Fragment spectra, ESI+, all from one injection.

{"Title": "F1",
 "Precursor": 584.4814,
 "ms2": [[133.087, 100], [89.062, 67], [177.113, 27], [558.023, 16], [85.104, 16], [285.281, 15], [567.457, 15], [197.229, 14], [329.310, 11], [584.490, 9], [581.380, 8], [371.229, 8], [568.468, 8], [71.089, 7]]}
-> Losses from the precursor: NH3 to 567.457. Observed at 8.1 min.

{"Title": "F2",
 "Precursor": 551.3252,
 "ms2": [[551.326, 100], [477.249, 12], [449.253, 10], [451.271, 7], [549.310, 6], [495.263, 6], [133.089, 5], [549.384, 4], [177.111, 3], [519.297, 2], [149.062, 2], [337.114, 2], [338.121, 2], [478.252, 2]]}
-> Losses from the precursor: C4H8 to 495.263. Ion formula probably C33H44FN2O4+. A better scan would help confirm this. Observed at 8.5 min.

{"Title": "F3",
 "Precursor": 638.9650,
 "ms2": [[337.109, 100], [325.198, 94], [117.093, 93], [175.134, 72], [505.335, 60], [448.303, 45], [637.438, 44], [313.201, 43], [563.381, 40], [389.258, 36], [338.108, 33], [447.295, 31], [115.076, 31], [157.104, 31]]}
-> Low-mass fragments fit 115.076 C6H11O2+. Observed at 8.6 min.

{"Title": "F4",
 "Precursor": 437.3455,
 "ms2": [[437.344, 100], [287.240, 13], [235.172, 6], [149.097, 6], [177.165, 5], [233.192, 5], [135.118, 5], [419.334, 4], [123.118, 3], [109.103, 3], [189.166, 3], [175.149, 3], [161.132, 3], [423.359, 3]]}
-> Low-mass fragments fit 161.132 C12H17+, 149.097 C10H13O+, 135.118 C10H15+. Observed at 8.9 min.

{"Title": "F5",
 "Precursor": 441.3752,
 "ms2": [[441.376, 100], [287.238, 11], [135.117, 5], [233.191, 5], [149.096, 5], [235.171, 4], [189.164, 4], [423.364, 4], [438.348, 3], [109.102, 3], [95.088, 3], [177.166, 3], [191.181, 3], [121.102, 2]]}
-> Low-mass fragments fit 149.096 C10H13O+, 135.117 C10H15+, 109.102 C8H13+. Observed at 9.0 min.

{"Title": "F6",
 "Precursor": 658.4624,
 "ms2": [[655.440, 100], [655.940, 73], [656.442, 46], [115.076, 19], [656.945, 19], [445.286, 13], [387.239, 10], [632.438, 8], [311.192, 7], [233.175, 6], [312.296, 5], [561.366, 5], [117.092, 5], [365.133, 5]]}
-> Low-mass fragments fit 117.092 C6H13O2+, 115.076 C6H11O2+. Observed at 9.0 min.

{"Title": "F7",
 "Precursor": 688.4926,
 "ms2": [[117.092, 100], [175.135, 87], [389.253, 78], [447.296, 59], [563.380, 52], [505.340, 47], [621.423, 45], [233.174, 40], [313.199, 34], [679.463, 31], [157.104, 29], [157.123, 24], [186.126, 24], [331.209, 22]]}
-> Low-mass fragments fit 157.123 C9H17O2+, 117.092 C6H13O2+. Observed at 9.0 min.

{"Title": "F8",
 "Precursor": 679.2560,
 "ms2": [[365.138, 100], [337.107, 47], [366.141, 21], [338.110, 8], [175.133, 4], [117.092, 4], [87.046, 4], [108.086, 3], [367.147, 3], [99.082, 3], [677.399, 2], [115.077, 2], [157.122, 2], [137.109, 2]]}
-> Tentative formulas, best first: C31H44NaO15+ 0.53. Top candidate: [M+Na]+ of C31H44O15. Under C31H44NaO15+: peaks explained: 337.107 C20H17O5+, 175.133 C9H19O3+, 117.092 C6H13O2+. Observed at 9.0 min.

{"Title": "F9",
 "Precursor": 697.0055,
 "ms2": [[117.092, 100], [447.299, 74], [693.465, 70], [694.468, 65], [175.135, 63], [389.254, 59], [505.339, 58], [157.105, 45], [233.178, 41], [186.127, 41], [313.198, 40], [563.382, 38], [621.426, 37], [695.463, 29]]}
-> Low-mass fragments fit 117.092 C6H13O2+. Observed at 9.0 min.

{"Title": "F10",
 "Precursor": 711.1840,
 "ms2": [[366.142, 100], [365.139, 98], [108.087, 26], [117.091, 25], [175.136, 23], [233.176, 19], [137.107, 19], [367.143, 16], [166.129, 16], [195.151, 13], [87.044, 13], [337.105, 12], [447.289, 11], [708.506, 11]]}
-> Low-mass fragments fit 137.107 C8H13N2+, 87.044 C4H7O2+. Observed at 9.1 min.

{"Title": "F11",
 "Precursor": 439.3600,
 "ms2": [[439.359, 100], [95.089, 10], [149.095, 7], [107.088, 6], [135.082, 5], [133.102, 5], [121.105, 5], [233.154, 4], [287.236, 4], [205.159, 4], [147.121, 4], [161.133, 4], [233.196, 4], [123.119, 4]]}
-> Low-mass fragments fit 161.133 C12H17+, 133.102 C10H13+. Observed at 9.1 min.

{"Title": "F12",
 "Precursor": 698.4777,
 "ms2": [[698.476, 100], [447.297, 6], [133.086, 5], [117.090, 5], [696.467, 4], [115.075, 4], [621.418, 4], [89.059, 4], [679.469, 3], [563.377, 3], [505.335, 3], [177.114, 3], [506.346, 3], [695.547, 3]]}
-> Ion formula probably C38H69NO8P+. A better scan would help confirm this. Observed at 9.2 min.

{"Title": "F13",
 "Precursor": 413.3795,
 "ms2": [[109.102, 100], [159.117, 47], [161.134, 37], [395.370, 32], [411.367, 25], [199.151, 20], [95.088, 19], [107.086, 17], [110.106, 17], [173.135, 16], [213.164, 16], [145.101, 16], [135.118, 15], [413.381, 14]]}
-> Losses from the precursor: H2O to 395.370. Low-mass fragments fit 159.117 C12H15+, 145.101 C11H13+, 135.118 C10H15+, 107.086 C8H11+. Observed at 9.3 min.

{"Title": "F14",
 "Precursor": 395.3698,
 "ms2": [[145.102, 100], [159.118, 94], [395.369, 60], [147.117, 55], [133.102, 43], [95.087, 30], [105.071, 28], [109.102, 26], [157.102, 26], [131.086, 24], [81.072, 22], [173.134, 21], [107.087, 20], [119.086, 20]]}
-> Low-mass fragments fit 159.118 C12H15+, 157.102 C12H13+, 147.117 C11H15+, 145.102 C11H13+, 133.102 C10H13+, 131.086 C10H11+, 119.086 C9H11+, 109.102 C8H13+. Tentative formulas, best first: C26H51S+ 0.25. Observed at 9.3 min.

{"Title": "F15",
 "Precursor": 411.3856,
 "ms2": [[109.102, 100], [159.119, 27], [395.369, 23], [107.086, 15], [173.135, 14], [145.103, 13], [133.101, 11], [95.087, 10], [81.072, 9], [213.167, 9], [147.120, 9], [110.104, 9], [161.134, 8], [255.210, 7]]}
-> Low-mass fragments fit 133.101 C10H13+, 107.086 C8H11+. Observed at 9.3 min.

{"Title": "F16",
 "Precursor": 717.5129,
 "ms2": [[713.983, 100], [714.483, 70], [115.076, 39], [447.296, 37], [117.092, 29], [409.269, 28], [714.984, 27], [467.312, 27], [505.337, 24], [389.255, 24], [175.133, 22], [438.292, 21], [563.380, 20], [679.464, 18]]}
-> Low-mass fragments fit 117.092 C6H13O2+, 115.076 C6H11O2+. Observed at 9.3 min.

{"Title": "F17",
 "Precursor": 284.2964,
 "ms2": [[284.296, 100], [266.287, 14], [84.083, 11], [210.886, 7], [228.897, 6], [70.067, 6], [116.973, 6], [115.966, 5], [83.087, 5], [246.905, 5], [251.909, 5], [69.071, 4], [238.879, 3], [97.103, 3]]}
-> Reads as inorganic or metal-containing ion. A better scan would help confirm this. (p = 0.62). Observed at 9.4 min.

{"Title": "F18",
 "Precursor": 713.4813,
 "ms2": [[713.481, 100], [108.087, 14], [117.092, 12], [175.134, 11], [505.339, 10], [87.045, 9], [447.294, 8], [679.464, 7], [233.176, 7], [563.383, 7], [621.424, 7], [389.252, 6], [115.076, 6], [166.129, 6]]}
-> Low-mass fragments fit 115.076 C6H11O2+. Observed at 9.4 min.

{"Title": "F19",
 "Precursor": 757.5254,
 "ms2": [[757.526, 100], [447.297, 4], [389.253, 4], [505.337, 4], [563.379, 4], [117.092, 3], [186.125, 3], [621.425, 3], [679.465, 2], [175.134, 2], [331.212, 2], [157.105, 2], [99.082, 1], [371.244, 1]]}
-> Ion formula probably C42H75N2NaO6P+. This ion alone may not settle the call. Observed at 9.4 min.

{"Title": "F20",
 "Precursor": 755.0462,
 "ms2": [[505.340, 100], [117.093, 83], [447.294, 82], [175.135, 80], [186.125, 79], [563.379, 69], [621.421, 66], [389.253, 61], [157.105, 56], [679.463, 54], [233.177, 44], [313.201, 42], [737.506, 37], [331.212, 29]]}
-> Not annotated. Observed at 9.4 min.

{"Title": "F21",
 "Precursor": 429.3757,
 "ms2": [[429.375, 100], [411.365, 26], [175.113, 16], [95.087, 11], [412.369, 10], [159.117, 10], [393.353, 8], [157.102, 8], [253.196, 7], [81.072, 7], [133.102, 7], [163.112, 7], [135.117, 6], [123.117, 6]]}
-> Low-mass fragments fit 163.112 C11H15O+, 159.117 C12H15+, 157.102 C12H13+, 135.117 C10H15+, 123.117 C9H15+. Observed at 9.4 min.

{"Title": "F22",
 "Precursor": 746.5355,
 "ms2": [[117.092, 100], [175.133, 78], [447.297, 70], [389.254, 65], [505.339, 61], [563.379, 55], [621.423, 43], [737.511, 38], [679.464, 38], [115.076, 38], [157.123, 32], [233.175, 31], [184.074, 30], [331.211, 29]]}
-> Low-mass fragments fit 157.123 C9H17O2+, 115.076 C6H11O2+. Observed at 9.4 min.

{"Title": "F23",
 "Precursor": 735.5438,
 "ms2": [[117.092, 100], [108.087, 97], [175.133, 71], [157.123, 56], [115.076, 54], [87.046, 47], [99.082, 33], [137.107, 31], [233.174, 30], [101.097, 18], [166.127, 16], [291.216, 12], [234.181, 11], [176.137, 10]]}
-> Ion formula probably C42H76N2O6P+. A better scan would help confirm this. (p = 0.87). Observed at 9.5 min.

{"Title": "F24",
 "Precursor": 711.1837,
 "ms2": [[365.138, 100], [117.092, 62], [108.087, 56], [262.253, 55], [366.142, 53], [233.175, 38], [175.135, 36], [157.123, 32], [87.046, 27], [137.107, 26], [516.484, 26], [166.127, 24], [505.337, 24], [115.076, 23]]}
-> Low-mass fragments fit 157.123 C9H17O2+, 137.107 C8H13N2+, 117.092 C6H13O2+, 115.076 C6H11O2+. Observed at 9.5 min.

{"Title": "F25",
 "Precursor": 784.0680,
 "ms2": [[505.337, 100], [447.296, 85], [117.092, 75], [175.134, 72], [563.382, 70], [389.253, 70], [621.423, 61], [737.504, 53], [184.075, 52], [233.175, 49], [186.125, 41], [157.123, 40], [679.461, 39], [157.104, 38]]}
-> Low-mass fragments fit 157.123 C9H17O2+, 117.092 C6H13O2+. Observed at 9.6 min.

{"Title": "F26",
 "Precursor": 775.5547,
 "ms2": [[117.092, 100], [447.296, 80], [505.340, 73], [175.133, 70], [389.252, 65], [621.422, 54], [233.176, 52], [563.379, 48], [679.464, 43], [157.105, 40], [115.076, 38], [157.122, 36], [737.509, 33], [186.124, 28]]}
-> Low-mass fragments fit 117.092 C6H13O2+, 115.076 C6H11O2+. Observed at 9.6 min.

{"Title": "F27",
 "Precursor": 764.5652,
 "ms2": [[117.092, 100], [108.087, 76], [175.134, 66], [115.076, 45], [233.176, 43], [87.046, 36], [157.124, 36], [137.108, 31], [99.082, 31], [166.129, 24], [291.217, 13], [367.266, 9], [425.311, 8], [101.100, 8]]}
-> Low-mass fragments fit 137.108 C8H13N2+, 117.092 C6H13O2+, 115.076 C6H11O2+. Observed at 9.6 min.

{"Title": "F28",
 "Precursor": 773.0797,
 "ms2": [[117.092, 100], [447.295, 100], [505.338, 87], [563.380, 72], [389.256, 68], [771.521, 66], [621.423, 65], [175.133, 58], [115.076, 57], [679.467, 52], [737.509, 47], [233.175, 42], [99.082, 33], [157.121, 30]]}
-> Low-mass fragments fit 117.092 C6H13O2+, 115.076 C6H11O2+. Observed at 9.7 min.

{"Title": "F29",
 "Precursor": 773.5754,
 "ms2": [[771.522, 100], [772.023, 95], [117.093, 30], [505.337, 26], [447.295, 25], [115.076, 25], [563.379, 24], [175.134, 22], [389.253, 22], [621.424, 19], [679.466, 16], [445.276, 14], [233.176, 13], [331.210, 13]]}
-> Low-mass fragments fit 115.076 C6H11O2+. Observed at 9.7 min.

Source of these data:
Organism: Homo sapiens
Acquired on: maXis
Preparation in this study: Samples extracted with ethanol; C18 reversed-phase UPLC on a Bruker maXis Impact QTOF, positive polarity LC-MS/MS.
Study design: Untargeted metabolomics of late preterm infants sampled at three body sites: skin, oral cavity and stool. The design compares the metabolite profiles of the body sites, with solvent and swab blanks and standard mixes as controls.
Run details: method: C18 RP-UPLC maXis Impact positive mode; material: oral cavity swab; clinical group: healthy late preterm infant
